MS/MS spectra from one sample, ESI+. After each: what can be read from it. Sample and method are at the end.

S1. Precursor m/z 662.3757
100.0641 1; 101.0600 1; 109.0648 1 <C7H9O+>; 111.0805 1 <C7H11O+>; 113.0599 2 <C6H9O2+>
115.0756 1 <C6H11O2+>; 121.1014 1 <C9H13+>; 123.0418 2 <C5H8NaO2+>; 123.0804 3 <C8H11O+>; 131.0704 1
137.0575 1 <C6H10NaO2+>; 173.2208 1; 195.0991 1 <C9H16NaO3+>; 197.0785 1 <C8H14NaO4+>; 212.7878 1
305.1230 1; 460.2227 1; 463.2901 1; 472.8203 1; 513.9191 1
520.7767 1; 547.3108 1; 547.3475 2; 577.3216 1; 591.3010 1
591.3372 20; 591.3851 1; 592.3407 3; 600.3396 1; 618.3466 3
644.3655 1 <C31H51N5NaO8+ (H2O lost)>; 662.3744 100 <C31H53N5NaO9+ precursor>
Assignment: C31H53N5NaO9+; most likely C31H53N5O9 as [M+Na]+. No structure assigned. Retention time: 409 s.

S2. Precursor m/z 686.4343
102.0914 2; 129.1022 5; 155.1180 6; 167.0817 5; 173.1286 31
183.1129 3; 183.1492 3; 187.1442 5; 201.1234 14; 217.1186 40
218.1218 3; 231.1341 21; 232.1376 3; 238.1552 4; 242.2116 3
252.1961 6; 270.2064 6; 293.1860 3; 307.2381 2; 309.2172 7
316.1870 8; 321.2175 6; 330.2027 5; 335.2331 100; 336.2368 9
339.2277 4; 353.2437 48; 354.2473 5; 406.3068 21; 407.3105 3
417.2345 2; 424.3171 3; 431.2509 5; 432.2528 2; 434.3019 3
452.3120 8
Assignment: By mass alone: 167.0817 C8H11N2O2+, 155.1180 C8H15N2O+. No formula scored well. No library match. Retention time: 396 s.

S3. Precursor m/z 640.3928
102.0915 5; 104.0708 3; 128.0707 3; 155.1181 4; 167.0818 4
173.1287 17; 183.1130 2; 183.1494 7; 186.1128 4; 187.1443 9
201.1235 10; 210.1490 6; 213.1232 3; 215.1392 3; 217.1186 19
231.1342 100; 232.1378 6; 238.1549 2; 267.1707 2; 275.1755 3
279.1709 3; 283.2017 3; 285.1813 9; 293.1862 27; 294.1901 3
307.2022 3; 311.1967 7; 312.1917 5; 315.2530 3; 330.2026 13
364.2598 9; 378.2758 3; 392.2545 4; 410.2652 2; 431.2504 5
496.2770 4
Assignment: No formula scored well. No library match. Retention time: 385 s.

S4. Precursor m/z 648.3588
101.0596 1; 109.1013 1; 111.0804 1; 113.0598 1 <C6H9O2+>; 115.0756 1
121.1012 1 <C9H13+>; 123.0416 2 <C5H8NaO2+>; 123.0805 2 <C8H11O+>; 137.0574 1; 254.0963 1
302.9228 1; 338.1684 1; 412.7615 1; 439.2158 1; 449.2736 3
503.3198 1; 533.2961 1; 533.3298 3 <C26H46N4NaO6+>; 559.3101 1; 560.3115 1
577.3214 23; 578.3244 4; 604.3319 4; 630.3484 1 <C30H49N5NaO8+ (H2O lost)>; 648.3586 100 <C30H51N5NaO9+ precursor>
Assignment: C30H51N5NaO9+; most likely C30H51N5O9 as [M+Na]+. No structure assigned. Another ion of the same compound would help confirm this. Retention time: 388 s.

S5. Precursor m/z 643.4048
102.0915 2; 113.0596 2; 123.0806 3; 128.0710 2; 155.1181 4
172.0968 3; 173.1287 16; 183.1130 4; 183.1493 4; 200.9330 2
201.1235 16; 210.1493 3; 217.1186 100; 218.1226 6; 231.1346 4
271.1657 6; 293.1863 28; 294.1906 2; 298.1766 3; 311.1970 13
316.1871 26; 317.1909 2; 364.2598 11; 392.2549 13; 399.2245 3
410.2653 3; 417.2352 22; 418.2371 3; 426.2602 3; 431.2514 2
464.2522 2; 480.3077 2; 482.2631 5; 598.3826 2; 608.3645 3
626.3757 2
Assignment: Candidate ion formulas, none certain: C35H55N4O7+ (score 0.25, explains 94%). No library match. Retention time: 371 s.

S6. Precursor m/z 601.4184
111.0806 2; 113.0598 2; 115.0754 2; 123.0417 2; 123.0805 5 <C8H11O+>
143.1182 5 <C7H15N2O+>; 165.0911 1; 167.0817 5 <C8H11N2O2+>; 169.1338 6 <C9H17N2O+>; 187.1443 47 <C9H19N2O2+>
188.1475 3; 197.1286 3; 201.1239 2; 215.1394 17 <C10H19N2O3+>; 231.1708 6 <C11H23N2O3+>
242.2116 3; 252.1709 3; 252.1961 8 <C15H26NO2+>; 270.2062 6 <C15H28NO3+>; 307.2384 3
309.2179 5 <C17H29N2O3+>; 321.2174 4; 325.2486 2; 335.2332 100 <C19H31N2O3+>; 336.2362 9
339.2278 3; 353.2215 2; 353.2437 60 <C19H33N2O4+>; 353.2662 2; 354.2467 6
394.3065 2; 420.3223 29 <C24H42N3O3+>; 421.3256 4; 438.3341 2; 448.3169 4
466.3285 7 <C25H44N3O5+>
Assignment: C30H57N4O8+; most likely C30H56N4O8 as [M+H]+. No structure assigned. Retention time: 400 s.

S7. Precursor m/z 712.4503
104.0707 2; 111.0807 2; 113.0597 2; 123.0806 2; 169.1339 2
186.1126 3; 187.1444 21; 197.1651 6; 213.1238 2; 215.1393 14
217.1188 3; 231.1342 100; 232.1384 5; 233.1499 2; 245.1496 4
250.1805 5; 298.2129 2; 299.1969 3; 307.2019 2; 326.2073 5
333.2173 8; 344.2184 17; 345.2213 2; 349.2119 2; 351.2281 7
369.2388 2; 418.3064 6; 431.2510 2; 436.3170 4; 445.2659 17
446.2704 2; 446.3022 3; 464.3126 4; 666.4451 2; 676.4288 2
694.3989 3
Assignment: No formula scored well. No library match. Retention time: 369 s.

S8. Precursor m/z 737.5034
109.0652 1 <C7H9O+>; 109.1012 2 <C8H13+>; 111.0807 1 <C7H11O+>; 111.1170 1; 113.0599 1
115.0757 1; 123.0417 1; 123.0806 2 <C8H11O+>; 123.1168 1; 137.1328 1 <C10H17+>
156.0423 1; 161.0448 1; 169.0861 1; 173.0210 2; 197.0788 1
233.2834 1; 249.2576 1; 261.0371 1; 326.4066 1; 327.2894 1
335.0745 2; 336.0783 1; 341.3053 1 <C21H41O3+>; 342.3091 1; 369.3032 1
581.5146 21 <C34H70NaO5+>; 582.5181 16; 583.5208 1; 737.5031 100 <C36H74NaO13+ precursor>
Assignment: [M+Na]+ of C36H74O13, probably PPG (12), CC(O)COC(C)COC(C)COC(C)COC(C)COC(C)COC(C)COC(C)COC(C)COC(C)COC(C)COC(C)CO. Another ion of the same compound would help confirm this. Retention time: 412 s.

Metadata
Sample origin: Streptomyces sp.
MS platform: Q Exactive
Preparation in this study: Strains grown 14 days at 28 C on solid ISP-2 in 96-deep-well plates, extracted with methanol by sonication, dried, redissolved in 50% methanol. Kinetex C18 UHPLC, Q Exactive, positive mode DDA.
Study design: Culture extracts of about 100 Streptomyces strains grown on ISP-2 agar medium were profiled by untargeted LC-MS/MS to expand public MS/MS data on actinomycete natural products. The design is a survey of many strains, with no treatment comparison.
Medium: ISP-2 agar
Material: culture extract
Time: 14 days
Extract: methanol
Method: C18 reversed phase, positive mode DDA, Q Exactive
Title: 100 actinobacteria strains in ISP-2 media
